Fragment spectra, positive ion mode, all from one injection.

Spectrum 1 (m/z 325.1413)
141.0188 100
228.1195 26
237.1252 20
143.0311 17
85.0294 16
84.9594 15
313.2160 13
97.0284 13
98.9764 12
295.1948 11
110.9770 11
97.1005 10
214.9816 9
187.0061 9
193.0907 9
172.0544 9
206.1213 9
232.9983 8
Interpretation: Best ion formula, uncertain: C18H22NaO4+. Confidence 0.84. Elutes at 5.7 min.
Annotated peaks: 237.1252 C15H18NaO+; 143.0311 C4H8NaO4+; 141.0188 C6H5O4+; 97.1005 C7H13+; 97.0284 C5H5O2+; 85.0294 C4H5O2+

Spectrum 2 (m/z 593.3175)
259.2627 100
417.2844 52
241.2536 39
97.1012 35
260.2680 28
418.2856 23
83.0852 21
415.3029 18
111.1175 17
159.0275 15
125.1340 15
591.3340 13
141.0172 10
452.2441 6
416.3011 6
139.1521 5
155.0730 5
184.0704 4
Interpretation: Precursor loses C6H8O6 to 417.2844. Small ions: 111.1175 C8H15+, 97.1012 C7H13+, 83.0852 C6H11+. Elutes at 5.8 min.

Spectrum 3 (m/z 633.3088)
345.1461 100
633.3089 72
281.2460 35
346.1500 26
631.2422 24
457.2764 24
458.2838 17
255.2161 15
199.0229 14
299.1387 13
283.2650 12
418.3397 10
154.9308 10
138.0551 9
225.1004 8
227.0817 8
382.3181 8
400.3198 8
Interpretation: Precursor loses C6H8O6 to 457.2764. Small ions: 138.0551 C7H8NO2+. Elutes at 5.8 min.

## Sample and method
Sample origin: Homo sapiens
Mass spectrometer: maXis 4G
Preparation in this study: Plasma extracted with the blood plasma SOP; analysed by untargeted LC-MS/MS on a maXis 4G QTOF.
Material: blood plasma
Clinical group: healthy
Study: Nobel twin study blood plasma
Tags: blood, serum, twins, NAFLD, Cirrhosis
Repository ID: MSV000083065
